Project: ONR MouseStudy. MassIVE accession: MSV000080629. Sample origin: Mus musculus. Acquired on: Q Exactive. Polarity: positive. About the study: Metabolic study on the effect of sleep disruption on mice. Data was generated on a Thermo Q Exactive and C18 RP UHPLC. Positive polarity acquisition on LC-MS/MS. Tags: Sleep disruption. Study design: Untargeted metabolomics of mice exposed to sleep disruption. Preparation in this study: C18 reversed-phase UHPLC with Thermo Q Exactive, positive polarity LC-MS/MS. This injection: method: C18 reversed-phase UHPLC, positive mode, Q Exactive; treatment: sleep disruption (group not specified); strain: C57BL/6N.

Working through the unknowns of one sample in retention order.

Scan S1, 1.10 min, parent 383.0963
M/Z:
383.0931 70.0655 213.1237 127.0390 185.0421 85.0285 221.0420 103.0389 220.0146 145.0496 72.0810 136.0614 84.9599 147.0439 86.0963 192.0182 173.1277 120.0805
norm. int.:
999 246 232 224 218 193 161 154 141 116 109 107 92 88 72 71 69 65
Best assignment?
Low-mass fragments fit 120.0805 C8H10N+, 103.0389 C4H7O3+, 86.0963 C5H12N+, 85.0285 C4H5O2+, 72.0810 C4H10N+, 70.0655 C4H8N+. Possible markers: 120.0805 (phenylalanine immonium), 70.0655 (proline immonium). Tentative formulas, best first: C11H20N4O9P+, score 0.16. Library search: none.

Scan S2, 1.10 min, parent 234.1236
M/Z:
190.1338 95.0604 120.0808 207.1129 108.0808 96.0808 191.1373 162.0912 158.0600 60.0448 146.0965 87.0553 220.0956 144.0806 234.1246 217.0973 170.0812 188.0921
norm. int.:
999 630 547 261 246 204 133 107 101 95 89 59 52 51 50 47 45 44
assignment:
[C11H16N3+ (loss of CO2)] [C5H7N2+ (loss of C7H9NO2)] [C8H10N+ (loss of C4H6N2O2)] [C11H15N2O2+ (loss of HCN)] [C7H10N+ (loss of C5H6N2O2)] [C6H10N+ (loss of C6H6N2O2)] - [C10H12NO+ (loss of C2H4N2O)] [C10H8NO+ (loss of C2H8N2O)] [C2H6NO+ (loss of C10H10N2O)] [C10H12N+ (loss of C2H4N2O2)] [C3H7N2O+ (loss of C9H9NO)] - [C10H10N+ (loss of C2H6N2O2)] [precursor] [C12H13N2O2+ (loss of NH3)] - -
Best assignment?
Tentatively Cc1ccc(C)n1C(Cc1cnc[nH]1)C(=O)O (C12H15N3O2, [M+H]+). Confidence 0.67.
Candidates for C12H15N3O2 [M+H]+, with the chance of each: Cc1ccc(C)n1C(Cc1cnc[nH]1)C(=O)O (0.67); something else (0.33)

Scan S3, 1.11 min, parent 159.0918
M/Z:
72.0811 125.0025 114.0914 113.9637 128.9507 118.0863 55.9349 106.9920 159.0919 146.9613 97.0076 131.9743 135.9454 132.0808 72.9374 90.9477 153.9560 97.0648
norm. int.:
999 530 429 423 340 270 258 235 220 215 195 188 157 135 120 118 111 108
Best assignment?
Ion formula probably C10H11N2+. May be an in-source fragment. Some main peaks are unassigned, so the spectrum may be mixed.

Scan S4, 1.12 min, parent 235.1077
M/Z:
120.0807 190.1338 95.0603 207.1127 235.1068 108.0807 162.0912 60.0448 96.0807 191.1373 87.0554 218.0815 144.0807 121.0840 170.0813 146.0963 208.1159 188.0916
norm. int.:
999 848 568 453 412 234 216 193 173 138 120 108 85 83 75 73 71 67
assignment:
[C8H10N+ (loss of C4H5NO3)] - [C5H7N2+ (loss of C7H8O3)] [C11H15N2O2+ (loss of CO)] [precursor] [C7H10N+ (loss of C5H5NO3)] [C10H12NO+ (loss of C2H3NO2)] [C2H6NO+ (loss of C10H9NO2)] [C6H10N+ (loss of C6H5NO3)] - [C3H7N2O+ (loss of C9H8O2)] [C12H12NO3+ (loss of NH3)] [C10H10N+ (loss of C2H5NO3)] - [C8H12NO3+ (loss of C4H3N)] [C10H12N+ (loss of C2H3NO3)] - -
Best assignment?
Likely formula C12H14N2O3 ([M+H]+, ion C12H15N2O3+). Confidence 0.75.
Candidates, with the chance of each: CYCLO(-PHE-SER), O=C1NC(Cc2ccccc2)C(=O)NC1CO as [M+H]+ (0.40); Ser-phe, NC(CO)C(=O)NC(Cc1ccccc1)C(=O)O as [M+H-H2O]+ (0.06); something else (0.54)

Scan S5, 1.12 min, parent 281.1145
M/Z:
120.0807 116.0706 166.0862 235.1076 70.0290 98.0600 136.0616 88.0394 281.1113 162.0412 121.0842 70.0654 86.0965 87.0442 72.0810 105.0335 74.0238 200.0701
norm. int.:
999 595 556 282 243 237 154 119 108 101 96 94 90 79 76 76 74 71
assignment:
[C8H10N+ (loss of C5H7NO5)] [C5H10NO2+ (loss of C8H7NO3)] [C9H12NO2+ (loss of C4H5NO3)] [C12H15N2O3+ (loss of CH2O2)] [C3H4NO+] [C5H8NO+ (loss of C8H9NO4)] - [C3H6NO2+ (loss of C10H11NO3)] [precursor] - - [C4H8N+] [C5H12N+ (loss of C8H5NO5)] [C4H7O2+ (loss of C9H10N2O3)] [C4H10N+] [C7H5O+ (loss of C6H12N2O4)] [C2H4NO2+] [C12H10NO2+ (loss of CH7NO3)]
Best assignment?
Tentatively Asp-Phe, NC(CC(=O)O)C(=O)NC(Cc1ccccc1)C(=O)O or a related isomer (C13H16N2O5, [M+H]+). Confidence 0.55.
Candidates for C13H16N2O5 [M+H]+, with the chance of each: Asp-Phe, NC(CC(=O)O)C(=O)NC(Cc1ccccc1)C(=O)O (0.55); something else (0.45)

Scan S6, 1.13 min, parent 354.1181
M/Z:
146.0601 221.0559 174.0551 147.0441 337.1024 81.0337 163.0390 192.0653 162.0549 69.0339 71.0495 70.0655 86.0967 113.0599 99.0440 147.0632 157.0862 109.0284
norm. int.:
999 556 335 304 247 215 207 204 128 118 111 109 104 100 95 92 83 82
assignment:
[C9H8NO+] - [C10H8NO2+ (loss of C6H12O6)] [C9H7O2+] - [C5H5O+] [C9H7O3+ (loss of C7H13NO5)] [C10H10NO3+ (loss of C6H10O5)] [C9H8NO2+ (loss of C7H12O6)] [C4H5O+] [C4H7O+] [C4H8N+] [C5H12N+] [C6H9O2+] [C5H7O2+] - [C8H13O3+ (loss of C8H7NO5)] [C6H5O2+]
Annotation?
Likely formula C16H19NO8 ([M+H]+, ion C16H20NO8+). Confidence 0.74.
Candidates for C16H19NO8 [M+H]+, with the chance of each: 2-oxindole-3-acetyl-glucose, O=C(CC1C(=O)Nc2ccccc21)OC1OC(CO)C(O)C(O)C1O (0.14); O=C(Cc1c[nH]c2ccc(O)cc12)OC1C(O)C(O)C(O)C(O)C1O (in silico) (0.10); something else (0.76)

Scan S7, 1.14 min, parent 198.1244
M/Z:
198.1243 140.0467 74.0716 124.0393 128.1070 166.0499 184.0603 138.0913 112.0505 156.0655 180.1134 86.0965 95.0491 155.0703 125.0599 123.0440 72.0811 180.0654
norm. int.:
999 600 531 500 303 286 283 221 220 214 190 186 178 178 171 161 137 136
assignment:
[precursor] - - [C6H6NO2+ (loss of C3H10N2)] [C7H14NO+ (loss of C2H2N2O)] - - [C8H12NO+ (loss of CH4N2O)] [C4H6N3O+ (loss of C5H10O)] - [C9H14N3O+ (loss of H2O)] [C5H12N+ (loss of C4H4N2O2)] [C6H7O+ (loss of C3H9N3O)] - [C7H9O2+ (loss of C2H7N3)] [C7H7O2+ (loss of C2H9N3)] [C4H10N+ (loss of C5H6N2O2)] -
What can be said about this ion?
Likely formula C9H15N3O2 ([M+H]+, ion C9H16N3O2+). A better scan would help confirm this. Confidence 0.74.

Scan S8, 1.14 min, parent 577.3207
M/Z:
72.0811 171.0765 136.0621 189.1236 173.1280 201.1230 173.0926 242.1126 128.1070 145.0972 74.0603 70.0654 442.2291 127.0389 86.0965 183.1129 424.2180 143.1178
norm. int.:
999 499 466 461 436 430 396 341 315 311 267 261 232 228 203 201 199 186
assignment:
[C4H10N+] [C7H11N2O3+] [C5H6N5+] [C8H17N2O3+] [C8H17N2O2+] [C9H17N2O3+] [C7H13N2O3+] [C10H16N3O4+] [C7H14NO+] [C6H13N2O2+] [C3H8NO+] [C4H8N+] [C19H32N5O7+ (loss of C5H13NO3)] [C6H7O3+] [C5H12N+] [C9H15N2O2+] [C18H34NO10+ (loss of C6H11N5)] [C7H15N2O+]
Identity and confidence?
Tentatively CC(NC(=O)C(NC(=O)C(CO)NC(=O)C(NC(=O)C(N)C(C)C)C(C)O)C(C)O)C(=O)NC(C(=O)O)C(C)C or a related isomer (C24H44N6O10, [M+H]+). A better scan would help confirm this. Confidence 0.61.
Candidates for C24H44N6O10 [M+H]+, with the chance of each: CC(NC(=O)C(NC(=O)C(CO)NC(=O)C(NC(=O)C(N)C(C)C)C(C)O)C(C)O)C(=O)NC(C(=O)O)C(C)C (0.61); something else (0.39)

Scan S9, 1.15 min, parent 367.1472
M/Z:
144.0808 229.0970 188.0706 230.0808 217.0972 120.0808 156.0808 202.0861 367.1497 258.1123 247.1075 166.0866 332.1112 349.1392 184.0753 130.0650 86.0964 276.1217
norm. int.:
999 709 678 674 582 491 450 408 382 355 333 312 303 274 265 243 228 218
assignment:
[C10H10N+] [C13H13N2O2+ (loss of C4H10O5)] [C11H10NO2+ (loss of C6H13NO5)] [C13H12NO3+ (loss of C4H11NO4)] [C12H13N2O2+ (loss of C5H10O5)] [C8H10N+] [C11H10N+] [C12H12NO2+ (loss of C5H11NO5)] [precursor] [C15H16NO3+ (loss of C2H7NO4)] [C13H15N2O3+ (loss of C4H8O4)] [C9H12NO2+] [C17H18NO6+ (loss of H2O + NH3)] [C17H21N2O6+ (loss of H2O)] [C12H10NO+ (loss of C5H13NO6)] [C9H8N+] [C5H12N+] [C15H18NO4+ (loss of C2H5NO3)]
Identity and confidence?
Tentatively Tryptophan 2-C-mannoside, NC(Cc1c(C2OC(CO)C(O)C(O)C2O)[nH]c2ccccc12)C(=O)O (C17H22N2O7, [M+H]+). Confidence 0.52.
Candidates for C17H22N2O7 [M+H]+, with the chance of each: Tryptophan 2-C-mannoside, NC(Cc1c(C2OC(CO)C(O)C(O)C2O)[nH]c2ccccc12)C(=O)O (0.52); 1-beta-D-Glucopyranosyl-L-tryptophan, NC(Cc1cn(C2OC(CO)C(O)C(O)C2O)c2ccccc12)C(=O)O (0.12); O=C(O)C1Cc2c([nH]c3ccccc23)C(C(O)C(O)C(O)C(O)CO)N1 (0.07); NC(Cc1c[nH]c2ccccc12)C(=O)OC1C(O)OC(CO)C(O)C1O (0.03); something else (0.26)

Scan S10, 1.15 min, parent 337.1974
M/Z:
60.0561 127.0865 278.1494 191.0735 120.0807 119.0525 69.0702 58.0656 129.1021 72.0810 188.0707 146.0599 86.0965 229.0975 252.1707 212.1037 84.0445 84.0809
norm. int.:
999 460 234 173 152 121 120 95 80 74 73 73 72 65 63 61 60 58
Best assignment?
Low-mass fragments fit 120.0807 C8H10N+, 86.0965 C5H12N+, 84.0809 C5H10N+, 84.0445 C4H6NO+, 72.0810 C4H10N+, 69.0702 C5H9+, 58.0656 C3H8N+. Possible markers: 120.0807 (phenylalanine immonium). No confident formula. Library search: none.

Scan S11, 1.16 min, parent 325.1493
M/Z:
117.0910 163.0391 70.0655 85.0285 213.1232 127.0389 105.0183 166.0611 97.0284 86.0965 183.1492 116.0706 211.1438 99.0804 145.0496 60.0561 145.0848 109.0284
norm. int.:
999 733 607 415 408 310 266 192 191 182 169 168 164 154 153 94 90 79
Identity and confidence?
Low-mass fragments fit 116.0706 C5H10NO2+, 105.0183 C3H5O4+, 86.0965 C5H12N+, 85.0285 C4H5O2+, 70.0655 C4H8N+. Possible markers: 86.0965 (leucine or isoleucine immonium), 70.0655 (proline immonium). No confident formula. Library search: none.

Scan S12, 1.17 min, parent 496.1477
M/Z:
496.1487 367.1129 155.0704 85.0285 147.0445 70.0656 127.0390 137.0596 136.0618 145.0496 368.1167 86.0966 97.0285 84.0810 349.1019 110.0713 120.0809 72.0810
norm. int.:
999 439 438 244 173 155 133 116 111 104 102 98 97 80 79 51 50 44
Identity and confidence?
Low-mass fragments fit 155.0704 C8H11O3+, 120.0809 C8H10N+, 97.0285 C5H5O2+, 86.0966 C5H12N+, 85.0285 C4H5O2+, 84.0810 C5H10N+, 72.0810 C4H10N+, 70.0656 C4H8N+. Possible markers: 86.0966 (leucine or isoleucine immonium), 84.0810 (lysine or pipecolate immonium), 70.0656 (proline immonium). No confident formula. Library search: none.

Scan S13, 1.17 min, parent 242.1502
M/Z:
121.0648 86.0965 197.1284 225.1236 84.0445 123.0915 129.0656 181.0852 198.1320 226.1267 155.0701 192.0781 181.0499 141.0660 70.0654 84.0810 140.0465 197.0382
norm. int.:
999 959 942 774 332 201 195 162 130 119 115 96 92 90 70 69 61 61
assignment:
[C8H9O+ (loss of C3H11N3O2)] [C5H12N+ (loss of C6H8N2O3)] [C10H17N2O2+ (loss of CH3NO)] [C11H17N2O3+ (loss of NH3)] [C4H6NO+ (loss of C7H14N2O2)] [C7H11N2+ (loss of C4H9NO3)] [C5H9N2O2+ (loss of C6H11NO)] [C10H13O3+ (loss of CH7N3)] - - [C8H11O3+ (loss of C3H9N3)] - - [C6H9N2O2+ (loss of C5H11NO)] [C4H8N+ (loss of C7H12N2O3)] [C5H10N+ (loss of C6H10N2O3)] - -
What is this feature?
Tentatively CC(C)CC1NC(=O)C(CCC(N)=O)NC1=O or a related isomer (C11H19N3O3, [M+H]+). Confidence 0.50.
Candidates for C11H19N3O3 [M+H]+, with the chance of each: CC(C)CC1NC(=O)C(CCC(N)=O)NC1=O (0.50); something else (0.50)

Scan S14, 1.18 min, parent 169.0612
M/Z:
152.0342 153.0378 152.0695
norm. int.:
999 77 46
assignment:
[C7H6NO3+ (loss of NH3)] - -
Which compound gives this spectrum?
Likely formula C7H8N2O3 ([M+H]+, ion C7H9N2O3+). Confidence 0.71.

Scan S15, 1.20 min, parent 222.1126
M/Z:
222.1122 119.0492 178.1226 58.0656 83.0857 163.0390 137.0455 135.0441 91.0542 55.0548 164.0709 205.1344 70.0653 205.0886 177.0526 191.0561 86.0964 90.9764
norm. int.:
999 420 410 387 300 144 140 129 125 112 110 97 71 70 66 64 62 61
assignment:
[precursor] [C8H7O+ (loss of C4H9NO2)] [C11H16NO+ (loss of CO2)] [C3H8N+ (loss of C9H8O3)] [C6H11+ (loss of C6H5NO3)] [C9H7O3+ (loss of C3H9N)] - [C8H7O2+ (loss of C4H9NO)] [C7H7+ (loss of C5H9NO3)] [C4H7+ (loss of C8H9NO3)] [C9H10NO2+ (loss of C3H6O)] - [C4H8N+ (loss of C8H8O3)] - - - [C5H12N+ (loss of C7H4O3)] -
Best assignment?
Ion formula C12H16NO3+; adduct and structure open. A better scan would help confirm this. Confidence 0.95.

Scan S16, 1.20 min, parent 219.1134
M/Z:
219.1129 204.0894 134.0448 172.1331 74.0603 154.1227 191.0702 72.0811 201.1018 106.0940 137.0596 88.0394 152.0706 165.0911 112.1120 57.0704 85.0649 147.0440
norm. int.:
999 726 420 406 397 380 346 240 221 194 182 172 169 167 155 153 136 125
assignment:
[precursor] [C11H12N2O2+•] - - [C3H8NO+ (loss of C9H7NO)] - - [C4H10N+ (loss of C8H5NO2)] [C12H13N2O+ (loss of H2O)] - [C8H9O2+ (loss of C4H6N2)] [C3H6NO2+ (loss of C9H9N)] [C8H10NO2+ (loss of C4H5N)] [C10H13O2+ (loss of C2H2N2)] - [C4H9+ (loss of C8H6N2O2)] [C5H9O+ (loss of C7H6N2O)] [C9H7O2+ (loss of C3H8N2)]
Annotation?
Ion formula probably C12H15N2O2+. A better scan would help confirm this. Confidence 0.66.

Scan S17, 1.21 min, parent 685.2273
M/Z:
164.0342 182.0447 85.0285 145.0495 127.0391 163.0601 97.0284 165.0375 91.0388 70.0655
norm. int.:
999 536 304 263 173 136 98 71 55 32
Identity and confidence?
Low-mass fragments fit 127.0391 C6H7O3+, 91.0388 C3H7O3+, 85.0285 C4H5O2+. No confident formula. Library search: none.

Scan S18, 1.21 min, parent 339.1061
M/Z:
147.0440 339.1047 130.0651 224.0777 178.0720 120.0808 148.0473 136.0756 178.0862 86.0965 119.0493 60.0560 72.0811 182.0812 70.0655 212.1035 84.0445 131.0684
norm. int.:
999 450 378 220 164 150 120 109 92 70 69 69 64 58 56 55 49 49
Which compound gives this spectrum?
Low-mass fragments fit 130.0651 C9H8N+, 120.0808 C8H10N+, 86.0965 C5H12N+, 72.0811 C4H10N+, 70.0655 C4H8N+. Possible markers: 130.0651 (indole methylene), 120.0808 (phenylalanine immonium). Tentative formulas, best first: C10H20N4O7P+, score 0.16. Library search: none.

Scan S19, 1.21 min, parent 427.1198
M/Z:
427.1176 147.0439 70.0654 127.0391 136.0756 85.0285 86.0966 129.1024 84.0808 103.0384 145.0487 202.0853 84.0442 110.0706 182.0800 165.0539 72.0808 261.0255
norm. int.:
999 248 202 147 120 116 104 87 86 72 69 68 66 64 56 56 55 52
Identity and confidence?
Low-mass fragments fit 129.1024 C6H13N2O+, 127.0391 C6H7O3+, 110.0706 C5H8N3+, 103.0384 C4H7O3+, 86.0966 C5H12N+, 85.0285 C4H5O2+, 84.0808 C5H10N+, 84.0442 C4H6NO+, 72.0808 C4H10N+, 70.0654 C4H8N+. Possible markers: 110.0706 (histidine immonium), 86.0966 (leucine or isoleucine immonium), 84.0808 (lysine or pipecolate immonium). No confident formula. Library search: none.

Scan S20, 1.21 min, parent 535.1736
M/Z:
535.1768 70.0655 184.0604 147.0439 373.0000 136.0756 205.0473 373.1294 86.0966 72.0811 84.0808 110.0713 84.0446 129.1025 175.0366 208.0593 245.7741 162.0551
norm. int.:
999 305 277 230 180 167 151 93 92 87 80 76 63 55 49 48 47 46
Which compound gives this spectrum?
Low-mass fragments fit 129.1025 C6H13N2O+, 86.0966 C5H12N+, 84.0808 C5H10N+, 84.0446 C4H6NO+, 72.0811 C4H10N+, 70.0655 C4H8N+. Possible markers: 86.0966 (leucine or isoleucine immonium), 84.0808 (lysine or pipecolate immonium), 84.0446 (glutamate or glutamine fragment). No confident formula. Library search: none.

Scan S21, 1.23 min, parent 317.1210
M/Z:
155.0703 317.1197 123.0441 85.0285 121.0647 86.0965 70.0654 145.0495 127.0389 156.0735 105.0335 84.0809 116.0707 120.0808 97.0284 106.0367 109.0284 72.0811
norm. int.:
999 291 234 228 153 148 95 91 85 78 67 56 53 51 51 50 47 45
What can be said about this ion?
Low-mass fragments fit 120.0808 C8H10N+, 116.0707 C5H10NO2+, 86.0965 C5H12N+, 85.0285 C4H5O2+, 84.0809 C5H10N+, 70.0654 C4H8N+. No confident formula. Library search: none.

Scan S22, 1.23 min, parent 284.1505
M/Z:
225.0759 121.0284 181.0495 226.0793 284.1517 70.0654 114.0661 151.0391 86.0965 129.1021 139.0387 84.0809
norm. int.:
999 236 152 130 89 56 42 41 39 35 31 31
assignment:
[C11H13O5+ (loss of C3H9N)] [C7H5O2+ (loss of C7H17NO3)] [C9H9O4+ (loss of C5H13NO)] - [precursor] [C4H8N+] - [C8H7O3+ (loss of C6H15NO2)] - - - -
Annotation?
Likely formula C14H22NO5 ([M]+, ion C14H22NO5+). Confidence 0.70.
Candidates for C14H22NO5 [M]+, with the chance of each: COc1cc(C(=O)OCC[N+](C)(C)C)cc(OC)c1O (in silico) (0.15); something else (0.85)

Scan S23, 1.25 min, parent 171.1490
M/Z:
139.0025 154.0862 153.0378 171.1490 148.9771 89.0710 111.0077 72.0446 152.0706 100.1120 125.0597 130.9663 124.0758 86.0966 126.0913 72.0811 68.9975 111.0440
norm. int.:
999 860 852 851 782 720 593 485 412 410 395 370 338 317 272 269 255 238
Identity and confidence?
Ion formula C9H19N2O+; adduct and structure open. A better scan would help confirm this. Some main peaks are unassigned, so the spectrum may be mixed.

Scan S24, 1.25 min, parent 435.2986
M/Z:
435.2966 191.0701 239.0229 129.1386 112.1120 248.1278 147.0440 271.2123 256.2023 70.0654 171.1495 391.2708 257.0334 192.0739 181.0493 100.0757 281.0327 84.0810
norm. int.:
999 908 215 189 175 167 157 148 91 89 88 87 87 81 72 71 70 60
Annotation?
Low-mass fragments fit 171.1495 C9H19N2O+, 129.1386 C7H17N2+, 112.1120 C7H14N+, 84.0810 C5H10N+, 70.0654 C4H8N+. No confident formula. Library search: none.

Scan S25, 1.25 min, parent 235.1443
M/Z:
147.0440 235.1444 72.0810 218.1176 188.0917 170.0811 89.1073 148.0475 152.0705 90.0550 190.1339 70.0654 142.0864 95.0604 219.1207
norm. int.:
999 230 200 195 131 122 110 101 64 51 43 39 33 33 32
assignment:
[C9H7O2+ coumaroyl acylium] [precursor] [C4H10N+ from *CCCCN] [C13H16NO2+ (loss of NH3)] - - [C4H13N2+ from *NCCCCN] - [C8H10NO2+ (loss of C5H9N)] [C3H8NO2+ (loss of C10H11N)] - - - - -
What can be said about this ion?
[M+H]+ of C13H18N2O2, probably Coumaroyl putrescin, NCCCCNC(=O)C=Cc1ccc(O)cc1. Confidence 0.84.
Candidates for C13H18N2O2 [M+H]+, with the chance of each: Coumaroyl putrescin, NCCCCNC(=O)C=Cc1ccc(O)cc1 (0.84); something else (0.16)
